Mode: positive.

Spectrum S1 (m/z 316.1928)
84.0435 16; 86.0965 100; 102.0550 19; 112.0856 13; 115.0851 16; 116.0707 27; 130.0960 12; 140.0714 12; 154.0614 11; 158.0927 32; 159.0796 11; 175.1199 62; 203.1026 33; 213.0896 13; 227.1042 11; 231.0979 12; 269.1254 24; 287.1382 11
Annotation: Fragments with one fitting formula: 116.0707 C5H10NO2+, 102.0550 C4H8NO2+, 86.0965 C5H12N+. Often a marker: 86.0965 (leucine or isoleucine immonium); isomers are possible. Eluted at 79 s.

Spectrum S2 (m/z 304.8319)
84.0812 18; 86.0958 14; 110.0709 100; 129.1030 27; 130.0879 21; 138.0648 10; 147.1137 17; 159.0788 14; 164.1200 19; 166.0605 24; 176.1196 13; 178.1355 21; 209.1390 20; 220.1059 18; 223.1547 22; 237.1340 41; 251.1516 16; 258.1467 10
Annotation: Fragments with one fitting formula: 86.0958 C5H12N+, 84.0812 C5H10N+. Often a marker: 84.0812 (lysine or pipecolate immonium); isomers are possible. Eluted at 81 s.

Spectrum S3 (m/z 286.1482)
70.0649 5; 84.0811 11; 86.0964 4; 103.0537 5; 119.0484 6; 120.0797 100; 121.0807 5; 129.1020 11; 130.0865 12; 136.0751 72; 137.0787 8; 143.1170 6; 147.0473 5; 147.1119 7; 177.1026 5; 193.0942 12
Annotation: Fragments with one fitting formula: 147.1119 C6H15N2O2+, 130.0865 C6H12NO2+, 84.0811 C5H10N+, 70.0649 C4H8N+. Eluted at 138 s.

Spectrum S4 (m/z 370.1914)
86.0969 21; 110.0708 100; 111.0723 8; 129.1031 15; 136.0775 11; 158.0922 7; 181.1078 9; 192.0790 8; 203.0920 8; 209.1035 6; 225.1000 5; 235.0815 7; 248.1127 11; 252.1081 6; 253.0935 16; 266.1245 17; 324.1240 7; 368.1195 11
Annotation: Candidate ion formulas, none certain: C16H28N5O3S+ 0.09. Fragments with one fitting formula: 158.0922 C6H12N3O2+, 110.0708 C5H8N3+, 86.0969 C5H12N+. Often a marker: 110.0708 (histidine immonium), 86.0969 (leucine or isoleucine immonium); isomers are possible. Eluted at 149 s.

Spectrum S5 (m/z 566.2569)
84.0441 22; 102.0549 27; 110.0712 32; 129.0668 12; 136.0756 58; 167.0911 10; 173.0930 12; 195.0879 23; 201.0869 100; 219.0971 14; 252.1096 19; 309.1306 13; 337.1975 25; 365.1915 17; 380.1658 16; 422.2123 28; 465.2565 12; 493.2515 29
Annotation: Tentative composition C24H36N7O9+. Estimated probability 0.58. Eluted at 150 s.
Peaks:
84.0441: C4H6NO+
102.0549: C4H8NO2+
110.0712: C5H8N3+
136.0756: C8H10NO+
167.0911: C6H15O5+
195.0879: C8H11N4O2+
201.0869: C8H13N2O4+
219.0971: C8H15N2O5+
252.1096: C10H14N5O3+
309.1306: C12H17N6O4+
465.2565: C22H35N5O6+•
493.2515: C23H35N5O7+•

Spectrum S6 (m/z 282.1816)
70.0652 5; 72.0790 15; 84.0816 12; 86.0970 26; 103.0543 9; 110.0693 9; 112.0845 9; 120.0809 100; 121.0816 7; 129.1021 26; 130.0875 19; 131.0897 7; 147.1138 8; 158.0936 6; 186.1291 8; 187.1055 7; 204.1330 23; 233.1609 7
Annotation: Likely Phenylalanylvaline, CC(C)C(NC(=O)C(N)Cc1ccccc1)C(=O)O or a close isomer (C14H20N2O3, [M+NH4]+). Estimated probability 0.73. Eluted at 155 s.
Candidates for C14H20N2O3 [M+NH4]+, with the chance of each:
0.73 Phenylalanylvaline, CC(C)C(NC(=O)C(N)Cc1ccccc1)C(=O)O
0.27 none of these
Peaks:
70.0652: C4H8N+
84.0816: C5H10N+
86.0970: C5H12N+
103.0543: C8H7+
204.1330: C8H18N3O3+ (loss of C6H6)

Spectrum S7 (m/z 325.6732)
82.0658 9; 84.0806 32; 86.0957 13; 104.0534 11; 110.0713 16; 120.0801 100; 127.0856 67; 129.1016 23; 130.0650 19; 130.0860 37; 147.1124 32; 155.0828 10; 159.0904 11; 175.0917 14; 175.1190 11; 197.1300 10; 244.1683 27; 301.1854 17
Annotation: Fragments with one fitting formula: 110.0713 C5H8N3+, 86.0957 C5H12N+, 84.0806 C5H10N+. Often a marker: 110.0713 (histidine immonium), 84.0806 (lysine or pipecolate immonium); isomers are possible. Eluted at 163 s.

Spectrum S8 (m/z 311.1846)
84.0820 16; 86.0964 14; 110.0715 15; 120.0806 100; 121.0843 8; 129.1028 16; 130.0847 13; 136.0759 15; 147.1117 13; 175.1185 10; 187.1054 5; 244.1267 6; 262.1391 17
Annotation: Fragments with one fitting formula: 136.0759 C8H10NO+, 86.0964 C5H12N+. Often a marker: 136.0759 (tyrosine immonium); isomers are possible. Eluted at 164 s.

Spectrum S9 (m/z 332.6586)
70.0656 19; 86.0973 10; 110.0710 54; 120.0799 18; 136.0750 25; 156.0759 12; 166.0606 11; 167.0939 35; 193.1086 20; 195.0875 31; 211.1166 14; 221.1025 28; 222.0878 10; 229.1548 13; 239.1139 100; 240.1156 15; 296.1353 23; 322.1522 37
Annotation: Fragments with one fitting formula: 110.0710 C5H8N3+, 70.0656 C4H8N+. Often a marker: 110.0710 (histidine immonium), 70.0656 (proline immonium); isomers are possible. Eluted at 165 s.

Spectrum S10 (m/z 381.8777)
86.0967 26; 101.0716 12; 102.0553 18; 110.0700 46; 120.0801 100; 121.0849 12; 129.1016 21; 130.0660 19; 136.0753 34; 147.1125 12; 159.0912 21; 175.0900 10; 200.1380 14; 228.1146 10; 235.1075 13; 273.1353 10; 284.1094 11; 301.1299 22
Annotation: Fragments with one fitting formula: 159.0912 C10H11N2+, 147.1125 C6H15N2O2+, 136.0753 C8H10NO+, 102.0553 C4H8NO2+, 86.0967 C5H12N+. Often a marker: 159.0912 (tryptophan immonium), 136.0753 (tyrosine immonium), 86.0967 (leucine or isoleucine immonium); isomers are possible. Eluted at 170 s.

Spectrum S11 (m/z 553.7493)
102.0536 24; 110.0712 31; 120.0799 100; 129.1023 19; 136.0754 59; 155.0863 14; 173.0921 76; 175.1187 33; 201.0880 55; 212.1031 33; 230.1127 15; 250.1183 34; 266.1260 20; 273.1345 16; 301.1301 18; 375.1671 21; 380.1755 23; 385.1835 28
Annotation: Fragments with one fitting formula: 173.0921 C7H13N2O3+, 136.0754 C8H10NO+, 110.0712 C5H8N3+. Often a marker: 136.0754 (tyrosine immonium), 110.0712 (histidine immonium); isomers are possible. Eluted at 171 s.

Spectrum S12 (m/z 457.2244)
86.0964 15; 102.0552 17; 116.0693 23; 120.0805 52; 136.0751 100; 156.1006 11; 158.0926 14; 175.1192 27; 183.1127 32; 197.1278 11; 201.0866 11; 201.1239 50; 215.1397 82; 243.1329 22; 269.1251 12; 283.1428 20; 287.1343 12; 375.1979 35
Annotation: Fragments with one fitting formula: 102.0552 C4H8NO2+, 86.0964 C5H12N+. Eluted at 175 s.

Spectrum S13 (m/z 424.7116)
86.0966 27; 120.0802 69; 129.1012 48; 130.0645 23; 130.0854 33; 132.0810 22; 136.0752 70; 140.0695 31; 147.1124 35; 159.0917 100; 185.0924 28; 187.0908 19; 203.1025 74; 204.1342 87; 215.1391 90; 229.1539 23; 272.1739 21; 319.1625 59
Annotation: Fragments with one fitting formula: 159.0917 C10H11N2+, 147.1124 C6H15N2O2+, 136.0752 C8H10NO+, 132.0810 C9H10N+, 130.0645 C9H8N+, 86.0966 C5H12N+. Often a marker: 159.0917 (tryptophan immonium), 136.0752 (tyrosine immonium), 130.0645 (indole methylene); isomers are possible. Eluted at 176 s.

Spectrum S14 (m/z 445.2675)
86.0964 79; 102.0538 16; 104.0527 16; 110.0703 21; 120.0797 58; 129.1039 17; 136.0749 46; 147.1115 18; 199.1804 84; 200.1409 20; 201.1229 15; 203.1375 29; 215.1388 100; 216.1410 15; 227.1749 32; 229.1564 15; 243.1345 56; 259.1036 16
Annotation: Ion C20H37N4O7+, likely [M+H]+ of C20H36N4O7; structure open. Estimated probability 0.81. Eluted at 181 s.
Peaks:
86.0964: C5H12N+
110.0703: C5H8N3+
136.0749: C8H10NO+
199.1804: C11H23N2O+
201.1229: C9H17N2O3+
215.1388: C10H19N2O3+
227.1749: C12H23N2O2+
229.1564: C14H19N3+•
243.1345: C11H19N2O4+
259.1036: C9H15N4O5+

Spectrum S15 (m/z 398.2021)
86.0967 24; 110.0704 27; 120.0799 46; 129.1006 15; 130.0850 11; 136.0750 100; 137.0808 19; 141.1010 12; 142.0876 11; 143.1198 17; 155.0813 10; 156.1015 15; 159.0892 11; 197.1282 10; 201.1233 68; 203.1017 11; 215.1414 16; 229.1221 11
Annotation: Fragments with one fitting formula: 156.1015 C8H14NO2+, 155.0813 C7H11N2O2+, 110.0704 C5H8N3+, 86.0967 C5H12N+. Often a marker: 110.0704 (histidine immonium), 86.0967 (leucine or isoleucine immonium); isomers are possible. Eluted at 185 s.

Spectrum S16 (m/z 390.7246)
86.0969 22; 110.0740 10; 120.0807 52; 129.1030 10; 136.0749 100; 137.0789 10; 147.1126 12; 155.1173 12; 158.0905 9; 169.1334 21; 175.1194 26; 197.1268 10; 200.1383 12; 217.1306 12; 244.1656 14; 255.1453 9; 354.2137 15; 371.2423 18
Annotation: Fragments with one fitting formula: 169.1334 C9H17N2O+, 147.1126 C6H15N2O2+, 86.0969 C5H12N+. Often a marker: 86.0969 (leucine or isoleucine immonium); isomers are possible. Eluted at 193 s.

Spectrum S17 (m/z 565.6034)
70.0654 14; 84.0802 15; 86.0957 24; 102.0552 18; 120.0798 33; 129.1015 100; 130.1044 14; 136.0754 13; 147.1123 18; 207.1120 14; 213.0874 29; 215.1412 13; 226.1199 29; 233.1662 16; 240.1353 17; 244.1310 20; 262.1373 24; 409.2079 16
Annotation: Fragments with one fitting formula: 147.1123 C6H15N2O2+, 136.0754 C8H10NO+, 102.0552 C4H8NO2+, 86.0957 C5H12N+, 84.0802 C5H10N+, 70.0654 C4H8N+. Often a marker: 86.0957 (leucine or isoleucine immonium); isomers are possible. Eluted at 195 s.

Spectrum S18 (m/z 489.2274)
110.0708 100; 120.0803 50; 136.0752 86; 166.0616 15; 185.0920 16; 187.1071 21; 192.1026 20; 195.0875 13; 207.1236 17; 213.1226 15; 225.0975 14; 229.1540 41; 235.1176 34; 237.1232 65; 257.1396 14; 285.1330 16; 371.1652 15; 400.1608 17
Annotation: Fragments with one fitting formula: 136.0752 C8H10NO+, 110.0708 C5H8N3+. Often a marker: 136.0752 (tyrosine immonium), 110.0708 (histidine immonium); isomers are possible. Eluted at 201 s.

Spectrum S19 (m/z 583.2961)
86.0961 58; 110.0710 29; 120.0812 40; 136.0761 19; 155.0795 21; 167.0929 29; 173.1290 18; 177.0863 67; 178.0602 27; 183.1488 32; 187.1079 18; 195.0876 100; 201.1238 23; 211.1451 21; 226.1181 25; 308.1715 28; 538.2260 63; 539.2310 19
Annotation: Fragments with one fitting formula: 136.0761 C8H10NO+, 110.0710 C5H8N3+, 86.0961 C5H12N+. Often a marker: 136.0761 (tyrosine immonium), 110.0710 (histidine immonium), 86.0961 (leucine or isoleucine immonium); isomers are possible. Eluted at 204 s.

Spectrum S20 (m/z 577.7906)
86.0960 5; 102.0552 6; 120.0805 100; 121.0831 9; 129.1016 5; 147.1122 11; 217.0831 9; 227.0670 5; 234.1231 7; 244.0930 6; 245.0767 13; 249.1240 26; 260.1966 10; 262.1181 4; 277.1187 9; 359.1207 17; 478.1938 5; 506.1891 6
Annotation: Fragments with one fitting formula: 147.1122 C6H15N2O2+, 102.0552 C4H8NO2+. Eluted at 211 s.

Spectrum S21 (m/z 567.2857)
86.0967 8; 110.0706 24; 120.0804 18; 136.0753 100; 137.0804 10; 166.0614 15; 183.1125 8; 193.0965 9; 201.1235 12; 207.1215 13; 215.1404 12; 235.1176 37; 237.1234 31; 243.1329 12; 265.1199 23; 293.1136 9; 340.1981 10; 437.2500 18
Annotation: Fragments with one fitting formula: 136.0753 C8H10NO+, 110.0706 C5H8N3+, 86.0967 C5H12N+. Often a marker: 136.0753 (tyrosine immonium), 110.0706 (histidine immonium); isomers are possible. Eluted at 211 s.

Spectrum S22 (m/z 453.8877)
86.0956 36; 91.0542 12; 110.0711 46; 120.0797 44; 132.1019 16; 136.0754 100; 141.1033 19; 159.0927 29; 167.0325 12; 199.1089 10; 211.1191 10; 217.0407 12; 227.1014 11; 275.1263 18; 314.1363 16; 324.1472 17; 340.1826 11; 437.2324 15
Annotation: Fragments with one fitting formula: 136.0754 C8H10NO+, 132.1019 C6H14NO2+, 110.0711 C5H8N3+, 91.0542 C7H7+, 86.0956 C5H12N+. Often a marker: 136.0754 (tyrosine immonium), 110.0711 (histidine immonium), 86.0956 (leucine or isoleucine immonium); isomers are possible. Eluted at 218 s.

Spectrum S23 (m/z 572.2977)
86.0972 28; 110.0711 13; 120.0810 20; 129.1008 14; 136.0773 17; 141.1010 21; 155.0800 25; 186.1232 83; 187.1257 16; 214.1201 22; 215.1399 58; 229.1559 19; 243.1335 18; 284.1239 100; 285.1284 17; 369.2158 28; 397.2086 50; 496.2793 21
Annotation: Mass differences fit C8H13NO5 to 369.2158. Fragments with one fitting formula: 110.0711 C5H8N3+. Eluted at 219 s.

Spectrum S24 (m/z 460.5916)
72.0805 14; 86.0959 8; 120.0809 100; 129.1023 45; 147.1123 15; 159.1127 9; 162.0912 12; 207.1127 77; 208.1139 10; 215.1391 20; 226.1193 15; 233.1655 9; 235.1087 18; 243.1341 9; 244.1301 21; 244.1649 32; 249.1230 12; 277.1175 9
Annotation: Fragments with one fitting formula: 159.1127 C7H15N2O2+, 147.1123 C6H15N2O2+, 86.0959 C5H12N+, 72.0805 C4H10N+. Eluted at 222 s.

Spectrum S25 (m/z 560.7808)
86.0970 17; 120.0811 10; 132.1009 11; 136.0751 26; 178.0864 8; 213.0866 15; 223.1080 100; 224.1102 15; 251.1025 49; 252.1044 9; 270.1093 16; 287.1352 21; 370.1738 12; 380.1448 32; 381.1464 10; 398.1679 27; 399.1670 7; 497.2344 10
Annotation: Fragments with one fitting formula: 86.0970 C5H12N+. Often a marker: 86.0970 (leucine or isoleucine immonium); isomers are possible. Eluted at 223 s.

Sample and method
Source: Mus musculus
MS platform: impact
Study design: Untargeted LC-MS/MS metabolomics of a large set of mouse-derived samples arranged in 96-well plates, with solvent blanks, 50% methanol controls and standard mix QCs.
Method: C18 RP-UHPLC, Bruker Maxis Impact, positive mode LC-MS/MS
